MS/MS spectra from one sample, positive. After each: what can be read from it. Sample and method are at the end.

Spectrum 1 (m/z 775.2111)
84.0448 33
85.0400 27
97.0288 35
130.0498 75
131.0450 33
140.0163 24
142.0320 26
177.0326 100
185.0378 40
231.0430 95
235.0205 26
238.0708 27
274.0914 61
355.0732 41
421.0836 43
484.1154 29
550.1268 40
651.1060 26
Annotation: Fragments with one fitting formula: 130.0498 C5H8NO3+, 97.0288 C5H5O2+, 85.0400 C3H5N2O+, 84.0448 C4H6NO+. Often a marker: 84.0448 (glutamate or glutamine fragment); isomers are possible. No confident formula. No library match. Observed at 27 s.

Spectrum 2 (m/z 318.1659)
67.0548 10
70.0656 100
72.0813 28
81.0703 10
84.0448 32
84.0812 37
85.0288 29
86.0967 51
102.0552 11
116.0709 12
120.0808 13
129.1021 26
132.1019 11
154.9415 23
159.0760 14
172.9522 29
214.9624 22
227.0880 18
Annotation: Ion C13H24N3O6+, likely [M+H]+ of C13H23N3O6; structure open. Observed at 92 s.
Peaks:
159.0760: C6H11N2O3+
132.1019: C6H14NO2+
129.1021: C6H13N2O+
120.0808: C8H10N+
116.0709: C5H10NO2+
102.0552: C4H8NO2+
86.0967: C5H12N+
85.0288: C4H5O2+
84.0812: C5H10N+
84.0448: C4H6NO+
81.0703: C6H9+
72.0813: C4H10N+
70.0656: C4H8N+
67.0548: C5H7+

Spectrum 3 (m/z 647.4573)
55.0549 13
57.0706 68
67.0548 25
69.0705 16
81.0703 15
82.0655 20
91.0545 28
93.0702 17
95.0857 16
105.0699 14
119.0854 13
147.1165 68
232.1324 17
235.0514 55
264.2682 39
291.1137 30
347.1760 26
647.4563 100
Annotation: Ion C42H64O3P+, likely [M+H]+ of C42H63O3P; structure open. Likely class: Benzene and substituted derivatives. Observed at 284 s.
Peaks:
647.4563: C42H64O3P+ precursor
347.1760: C20H28O3P+
291.1137: C16H20O3P+
235.0514: C12H12O3P+
147.1165: C11H15+
119.0854: C9H11+
105.0699: C8H9+
95.0857: C7H11+
93.0702: C7H9+
91.0545: C7H7+
81.0703: C6H9+
69.0705: C5H9+
67.0548: C5H7+
57.0706: C4H9+
55.0549: C4H7+

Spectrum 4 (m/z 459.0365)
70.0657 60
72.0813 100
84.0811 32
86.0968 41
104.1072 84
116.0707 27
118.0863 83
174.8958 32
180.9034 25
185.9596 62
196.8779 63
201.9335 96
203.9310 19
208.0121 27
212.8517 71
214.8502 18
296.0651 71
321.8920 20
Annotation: Fragments with one fitting formula: 118.0863 C5H12NO2+, 116.0707 C5H10NO2+, 104.1072 C5H14NO+, 86.0968 C5H12N+, 84.0811 C5H10N+, 72.0813 C4H10N+, 70.0657 C4H8N+. Often a marker: 104.1072 (choline), 84.0811 (lysine or pipecolate immonium), 70.0657 (proline immonium); isomers are possible. No confident formula. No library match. Observed at 19 s.

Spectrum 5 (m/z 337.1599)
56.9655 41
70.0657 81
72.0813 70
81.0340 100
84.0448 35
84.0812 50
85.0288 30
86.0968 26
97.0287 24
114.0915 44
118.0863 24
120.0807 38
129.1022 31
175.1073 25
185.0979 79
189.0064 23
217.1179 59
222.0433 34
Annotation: Losses from the precursor: C6H10O5 to 175.1073. Fragments with one fitting formula: 120.0807 C8H10N+, 118.0863 C5H12NO2+, 86.0968 C5H12N+, 85.0288 C4H5O2+, 84.0812 C5H10N+, 84.0448 C4H6NO+, 81.0340 C5H5O+, 72.0813 C4H10N+, 70.0657 C4H8N+. Often a marker: 120.0807 (phenylalanine immonium), 86.0968 (leucine or isoleucine immonium), 84.0812 (lysine or pipecolate immonium); isomers are possible. No confident formula. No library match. Observed at 35 s.

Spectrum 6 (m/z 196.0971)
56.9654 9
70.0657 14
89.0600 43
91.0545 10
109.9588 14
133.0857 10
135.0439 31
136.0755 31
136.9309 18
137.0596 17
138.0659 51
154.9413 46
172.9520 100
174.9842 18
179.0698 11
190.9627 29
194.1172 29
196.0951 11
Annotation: Ion formula probably C10H14NO3+. Some main peaks are unassigned, so the spectrum may be mixed. Observed at 52 s.

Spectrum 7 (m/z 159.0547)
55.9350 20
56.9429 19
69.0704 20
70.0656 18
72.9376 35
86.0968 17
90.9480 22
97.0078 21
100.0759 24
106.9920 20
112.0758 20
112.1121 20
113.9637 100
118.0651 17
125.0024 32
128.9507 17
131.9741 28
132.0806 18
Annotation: No confident formula. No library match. Observed at 49 s.

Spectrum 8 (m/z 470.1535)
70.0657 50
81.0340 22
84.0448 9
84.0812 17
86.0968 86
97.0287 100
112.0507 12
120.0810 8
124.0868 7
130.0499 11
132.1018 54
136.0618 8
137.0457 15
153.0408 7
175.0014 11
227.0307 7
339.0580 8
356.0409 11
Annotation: Fragments with one fitting formula: 130.0499 C5H8NO3+, 124.0868 C6H10N3+, 120.0810 C8H10N+, 97.0287 C5H5O2+, 86.0968 C5H12N+, 84.0812 C5H10N+, 84.0448 C4H6NO+, 81.0340 C5H5O+, 70.0657 C4H8N+. Often a marker: 84.0812 (lysine or pipecolate immonium), 70.0657 (proline immonium); isomers are possible. No confident formula. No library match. Observed at 28 s.

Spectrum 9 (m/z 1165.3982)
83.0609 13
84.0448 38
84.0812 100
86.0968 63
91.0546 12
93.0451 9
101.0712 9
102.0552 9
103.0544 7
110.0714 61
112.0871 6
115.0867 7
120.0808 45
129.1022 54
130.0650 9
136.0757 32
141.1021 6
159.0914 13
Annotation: Fragments with one fitting formula: 159.0914 C10H11N2+, 130.0650 C9H8N+, 120.0808 C8H10N+, 115.0867 C5H11N2O+, 103.0544 C8H7+, 102.0552 C4H8NO2+, 101.0712 C4H9N2O+, 93.0451 C5H5N2+, 91.0546 C7H7+, 86.0968 C5H12N+, 84.0812 C5H10N+, 84.0448 C4H6NO+, 83.0609 C4H7N2+. Often a marker: 120.0808 (phenylalanine immonium), 86.0968 (leucine or isoleucine immonium), 84.0812 (lysine or pipecolate immonium); isomers are possible. No confident formula. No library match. Observed at 149 s.

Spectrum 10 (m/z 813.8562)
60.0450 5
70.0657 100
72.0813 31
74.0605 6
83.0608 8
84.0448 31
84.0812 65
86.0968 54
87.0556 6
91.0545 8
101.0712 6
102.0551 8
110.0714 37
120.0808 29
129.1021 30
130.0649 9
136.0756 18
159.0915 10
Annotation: Fragments with one fitting formula: 159.0915 C10H11N2+, 130.0649 C9H8N+, 120.0808 C8H10N+, 102.0551 C4H8NO2+, 101.0712 C4H9N2O+, 91.0545 C7H7+, 87.0556 C3H7N2O+, 86.0968 C5H12N+, 84.0812 C5H10N+, 84.0448 C4H6NO+, 83.0608 C4H7N2+, 74.0605 C3H8NO+, 72.0813 C4H10N+, 70.0657 C4H8N+, 60.0450 C2H6NO+. Often a marker: 120.0808 (phenylalanine immonium), 86.0968 (leucine or isoleucine immonium), 84.0812 (lysine or pipecolate immonium); isomers are possible. No confident formula. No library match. Observed at 148 s.

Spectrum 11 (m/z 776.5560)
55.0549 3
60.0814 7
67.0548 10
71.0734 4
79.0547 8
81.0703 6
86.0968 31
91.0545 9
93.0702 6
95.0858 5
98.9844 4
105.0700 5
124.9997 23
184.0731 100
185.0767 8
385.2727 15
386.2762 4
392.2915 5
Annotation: Ion formula probably C45H79NO7P+. Likely class: Glycerophospholipids. Observed at 212 s.
Peaks:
392.2915: C20H43NO4P+
184.0731: C5H15NO4P+
124.9997: C2H6O4P+
105.0700: C8H9+
95.0858: C7H11+
93.0702: C7H9+
91.0545: C7H7+
86.0968: C5H12N+
81.0703: C6H9+
79.0547: C6H7+
67.0548: C5H7+
60.0814: C3H10N+

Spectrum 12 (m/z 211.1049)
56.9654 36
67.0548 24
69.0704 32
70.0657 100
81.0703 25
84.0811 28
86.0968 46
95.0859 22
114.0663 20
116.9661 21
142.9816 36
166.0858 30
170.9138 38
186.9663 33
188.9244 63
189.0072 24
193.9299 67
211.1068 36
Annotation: Ion formula probably C8H16N2NaO3+. Another ion of the same compound would help confirm this. Observed at 55 s.
Peaks:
211.1068: C8H16N2NaO3+ precursor
95.0859: C7H11+
86.0968: C5H12N+
84.0811: C5H10N+
81.0703: C6H9+
70.0657: C4H8N+
69.0704: C5H9+
67.0548: C5H7+

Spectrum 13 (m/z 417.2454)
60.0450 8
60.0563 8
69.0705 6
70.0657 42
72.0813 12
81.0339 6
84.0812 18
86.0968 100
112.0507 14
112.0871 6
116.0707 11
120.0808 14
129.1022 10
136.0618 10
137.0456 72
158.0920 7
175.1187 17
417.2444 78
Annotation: Ion C17H33N6O6+, likely [M+H]+ of C17H32N6O6; structure open. Likely class: Polypeptides. Observed at 42 s.
Candidates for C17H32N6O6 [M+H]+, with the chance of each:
glutamylisoleucylarginine, CCC(C)C(NC(=O)C(N)CCC(=O)O)C(=O)NC(CCCN=C(N)N)C(=O)O, p=30%
glutamylleucylarginine, CC(C)CC(NC(=O)C(N)CCC(=O)O)C(=O)NC(CCCN=C(N)N)C(=O)O, p=3%
other, p=67%
Peaks:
417.2444: C17H33N6O6+ precursor
175.1187: C6H15N4O2+
158.0920: C6H12N3O2+
136.0618: C5H6N5+
129.1022: C6H13N2O+
120.0808: C8H10N+
116.0707: C5H10NO2+
112.0871: C5H10N3+
112.0507: C4H6N3O+
86.0968: C5H12N+
84.0812: C5H10N+
81.0339: C5H5O+
72.0813: C4H10N+
70.0657: C4H8N+
69.0705: C5H9+
60.0450: C2H6NO+

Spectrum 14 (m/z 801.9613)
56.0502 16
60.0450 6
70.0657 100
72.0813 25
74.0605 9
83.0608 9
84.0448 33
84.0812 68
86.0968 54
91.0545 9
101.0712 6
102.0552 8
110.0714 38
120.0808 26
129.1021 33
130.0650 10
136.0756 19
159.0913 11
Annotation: Fragments with one fitting formula: 159.0913 C10H11N2+, 130.0650 C9H8N+, 120.0808 C8H10N+, 102.0552 C4H8NO2+, 101.0712 C4H9N2O+, 91.0545 C7H7+, 86.0968 C5H12N+, 84.0812 C5H10N+, 84.0448 C4H6NO+, 83.0608 C4H7N2+, 74.0605 C3H8NO+, 72.0813 C4H10N+, 70.0657 C4H8N+, 60.0450 C2H6NO+, 56.0502 C3H6N+. Often a marker: 120.0808 (phenylalanine immonium), 86.0968 (leucine or isoleucine immonium), 84.0812 (lysine or pipecolate immonium); isomers are possible. No confident formula. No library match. Observed at 150 s.

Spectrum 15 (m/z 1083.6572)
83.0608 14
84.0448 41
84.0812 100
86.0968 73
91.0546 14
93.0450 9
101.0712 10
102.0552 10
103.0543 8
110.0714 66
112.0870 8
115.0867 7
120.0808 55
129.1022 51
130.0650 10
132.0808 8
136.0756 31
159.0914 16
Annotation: Fragments with one fitting formula: 159.0914 C10H11N2+, 132.0808 C9H10N+, 130.0650 C9H8N+, 120.0808 C8H10N+, 115.0867 C5H11N2O+, 112.0870 C5H10N3+, 103.0543 C8H7+, 102.0552 C4H8NO2+, 101.0712 C4H9N2O+, 93.0450 C5H5N2+, 91.0546 C7H7+, 86.0968 C5H12N+, 84.0812 C5H10N+, 84.0448 C4H6NO+, 83.0608 C4H7N2+. Often a marker: 159.0914 (tryptophan immonium), 120.0808 (phenylalanine immonium), 86.0968 (leucine or isoleucine immonium); isomers are possible. No confident formula. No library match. Observed at 149 s.

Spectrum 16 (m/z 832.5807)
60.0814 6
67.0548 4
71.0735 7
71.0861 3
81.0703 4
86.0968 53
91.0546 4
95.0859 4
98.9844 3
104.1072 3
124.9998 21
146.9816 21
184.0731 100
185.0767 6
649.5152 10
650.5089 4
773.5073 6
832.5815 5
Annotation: Ion formula probably C46H84NNaO8P+. Likely class: Glycerophospholipids. Observed at 198 s.
Peaks:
832.5815: C46H84NNaO8P+ precursor
773.5073: C43H75NaO8P+ (loss of C3H9N)
146.9816: C2H5NaO4P+
91.0546: C7H7+
86.0968: C5H12N+
67.0548: C5H7+
60.0814: C3H10N+

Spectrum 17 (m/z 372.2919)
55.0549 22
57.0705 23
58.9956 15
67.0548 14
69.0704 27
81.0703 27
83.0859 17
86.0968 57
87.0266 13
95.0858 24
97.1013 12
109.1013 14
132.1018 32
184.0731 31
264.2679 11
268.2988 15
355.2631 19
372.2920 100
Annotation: Fragments with one fitting formula: 109.1013 C8H13+, 97.1013 C7H13+, 95.0858 C7H11+, 86.0968 C5H12N+, 83.0859 C6H11+, 81.0703 C6H9+, 69.0704 C5H9+, 67.0548 C5H7+, 57.0705 C4H9+, 55.0549 C4H7+. No confident formula. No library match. Observed at 203 s.

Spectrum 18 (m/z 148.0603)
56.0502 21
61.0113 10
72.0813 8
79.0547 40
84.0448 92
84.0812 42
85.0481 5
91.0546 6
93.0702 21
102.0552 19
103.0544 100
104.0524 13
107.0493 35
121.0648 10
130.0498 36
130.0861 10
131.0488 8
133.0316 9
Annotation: Composition C5H10NO4+; not identified further. Some main peaks are unassigned, so the spectrum may be mixed. Observed at 40 s.

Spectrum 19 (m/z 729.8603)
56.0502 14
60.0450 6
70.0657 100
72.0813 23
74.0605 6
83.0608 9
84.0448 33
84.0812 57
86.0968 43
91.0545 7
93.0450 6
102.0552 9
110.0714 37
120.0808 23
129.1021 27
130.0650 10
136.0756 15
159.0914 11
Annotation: Fragments with one fitting formula: 159.0914 C10H11N2+, 130.0650 C9H8N+, 120.0808 C8H10N+, 102.0552 C4H8NO2+, 93.0450 C5H5N2+, 91.0545 C7H7+, 86.0968 C5H12N+, 84.0812 C5H10N+, 84.0448 C4H6NO+, 83.0608 C4H7N2+, 74.0605 C3H8NO+, 72.0813 C4H10N+, 70.0657 C4H8N+, 60.0450 C2H6NO+, 56.0502 C3H6N+. Often a marker: 120.0808 (phenylalanine immonium), 86.0968 (leucine or isoleucine immonium), 84.0812 (lysine or pipecolate immonium); isomers are possible. No confident formula. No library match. Observed at 147 s.

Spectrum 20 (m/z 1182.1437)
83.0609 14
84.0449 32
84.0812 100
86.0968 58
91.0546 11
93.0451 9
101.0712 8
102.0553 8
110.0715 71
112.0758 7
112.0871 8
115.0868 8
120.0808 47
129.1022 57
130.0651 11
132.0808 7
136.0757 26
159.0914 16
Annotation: Fragments with one fitting formula: 159.0914 C10H11N2+, 132.0808 C9H10N+, 130.0651 C9H8N+, 120.0808 C8H10N+, 115.0868 C5H11N2O+, 102.0553 C4H8NO2+, 101.0712 C4H9N2O+, 93.0451 C5H5N2+, 91.0546 C7H7+, 86.0968 C5H12N+, 84.0812 C5H10N+, 84.0449 C4H6NO+, 83.0609 C4H7N2+. Often a marker: 159.0914 (tryptophan immonium), 120.0808 (phenylalanine immonium), 86.0968 (leucine or isoleucine immonium); isomers are possible. No confident formula. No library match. Observed at 149 s.

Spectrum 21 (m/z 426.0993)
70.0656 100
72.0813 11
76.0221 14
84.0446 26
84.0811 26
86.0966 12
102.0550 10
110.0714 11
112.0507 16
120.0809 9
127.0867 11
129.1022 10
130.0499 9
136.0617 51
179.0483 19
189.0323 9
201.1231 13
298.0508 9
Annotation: Ion C14H24N3O8S2+, likely [M+H]+ of C14H23N3O8S2; structure open. Observed at 96 s.
Candidates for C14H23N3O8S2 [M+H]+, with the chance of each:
CSC(CC(=O)O)SCC(NC(=O)CCC(N)C(=O)O)C(=O)NCC(=O)O (in silico), p=22%
other, p=78%
Peaks:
201.1231: C9H17N2O3+
179.0483: C5H11N2O3S+
130.0499: C5H8NO3+
129.1022: C6H13N2O+
127.0867: C6H11N2O+
120.0809: C8H10N+
112.0507: C4H6N3O+
110.0714: C5H8N3+
102.0550: C4H8NO2+
86.0966: C5H12N+
84.0811: C5H10N+
84.0446: C4H6NO+
76.0221: C2H6NS+
72.0813: C4H10N+
70.0656: C4H8N+

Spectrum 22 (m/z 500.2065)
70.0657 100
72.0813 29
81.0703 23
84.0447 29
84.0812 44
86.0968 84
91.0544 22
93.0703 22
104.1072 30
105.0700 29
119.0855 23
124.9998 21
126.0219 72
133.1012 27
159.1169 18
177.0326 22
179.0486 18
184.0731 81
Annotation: Fragments with one fitting formula: 159.1169 C12H15+, 133.1012 C10H13+, 119.0855 C9H11+, 105.0700 C8H9+, 104.1072 C5H14NO+, 93.0703 C7H9+, 91.0544 C7H7+, 86.0968 C5H12N+, 84.0812 C5H10N+, 84.0447 C4H6NO+, 81.0703 C6H9+, 72.0813 C4H10N+, 70.0657 C4H8N+. Often a marker: 104.1072 (choline), 91.0544 (benzyl or tropylium), 84.0812 (lysine or pipecolate immonium); isomers are possible. No confident formula. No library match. Observed at 150 s.

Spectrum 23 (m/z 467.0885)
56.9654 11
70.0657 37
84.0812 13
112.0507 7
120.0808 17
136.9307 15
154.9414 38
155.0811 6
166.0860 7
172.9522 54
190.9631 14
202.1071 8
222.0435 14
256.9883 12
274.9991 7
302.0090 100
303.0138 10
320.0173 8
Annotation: Fragments with one fitting formula: 120.0808 C8H10N+, 84.0812 C5H10N+, 70.0657 C4H8N+. Often a marker: 120.0808 (phenylalanine immonium), 70.0657 (proline immonium); isomers are possible. No confident formula. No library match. Observed at 37 s.

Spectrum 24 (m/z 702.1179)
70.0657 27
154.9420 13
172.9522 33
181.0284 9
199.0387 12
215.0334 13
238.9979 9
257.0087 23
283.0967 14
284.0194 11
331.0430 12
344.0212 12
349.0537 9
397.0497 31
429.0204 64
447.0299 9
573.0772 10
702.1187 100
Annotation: Losses from the precursor: C5H7NO3 to 573.0772. Fragments with one fitting formula: 70.0657 C4H8N+. Often a marker: 70.0657 (proline immonium); isomers are possible. No confident formula. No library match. Observed at 90 s.

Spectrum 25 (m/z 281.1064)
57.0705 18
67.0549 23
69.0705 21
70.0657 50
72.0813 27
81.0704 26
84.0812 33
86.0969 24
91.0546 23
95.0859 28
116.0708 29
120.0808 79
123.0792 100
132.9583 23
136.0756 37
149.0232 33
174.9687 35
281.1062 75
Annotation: Fragments with one fitting formula: 120.0808 C8H10N+, 116.0708 C5H10NO2+, 95.0859 C7H11+, 91.0546 C7H7+, 86.0969 C5H12N+, 84.0812 C5H10N+, 81.0704 C6H9+, 72.0813 C4H10N+, 70.0657 C4H8N+, 69.0705 C5H9+, 67.0549 C5H7+, 57.0705 C4H9+. Often a marker: 120.0808 (phenylalanine immonium), 91.0546 (benzyl or tropylium), 86.0969 (leucine or isoleucine immonium); isomers are possible. Candidate ion formulas, none certain: C12H17N4O2S+ (score 0.26, explains 85%). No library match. Observed at 57 s.

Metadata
Species: Mus musculus
Mass spectrometer: Q Exactive Plus
This injection: strain: C3H/HeJ; material: liver; time: 17 days after infection; method: C8 column, positive mode, Q Exactive Plus; treatment: infected, carnitine; health: acute Chagas disease
Title: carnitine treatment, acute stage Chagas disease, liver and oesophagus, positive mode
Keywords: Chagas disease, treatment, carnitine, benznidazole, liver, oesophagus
